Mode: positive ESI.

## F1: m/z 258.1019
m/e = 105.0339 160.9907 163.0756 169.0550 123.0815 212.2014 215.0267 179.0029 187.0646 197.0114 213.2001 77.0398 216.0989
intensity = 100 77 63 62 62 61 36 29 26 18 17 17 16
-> No confident formula. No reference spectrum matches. RT 4.6 min.

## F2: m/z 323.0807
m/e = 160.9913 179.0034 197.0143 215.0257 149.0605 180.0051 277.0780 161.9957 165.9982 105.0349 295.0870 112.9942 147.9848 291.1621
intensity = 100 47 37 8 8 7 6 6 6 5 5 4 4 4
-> Reads as metal adduct ion. (p = 0.71). RT 4.7 min.

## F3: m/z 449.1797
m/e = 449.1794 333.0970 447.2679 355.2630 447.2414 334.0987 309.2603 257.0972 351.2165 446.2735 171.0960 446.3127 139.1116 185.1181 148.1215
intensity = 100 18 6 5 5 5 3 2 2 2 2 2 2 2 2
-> Ion formula probably C21H30NaO9+. This scan alone may not settle the call. RT 5.1 min.

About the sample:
Sample origin: Homo sapiens
Mass spectrometer: maXis
Study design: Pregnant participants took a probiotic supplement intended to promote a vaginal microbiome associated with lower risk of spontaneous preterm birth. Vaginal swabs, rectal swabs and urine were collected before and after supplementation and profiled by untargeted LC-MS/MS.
Treatment: after probiotic supplement
Method: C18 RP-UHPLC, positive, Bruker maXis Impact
Material: vaginal swab
Clinical group: pregnant
Dataset: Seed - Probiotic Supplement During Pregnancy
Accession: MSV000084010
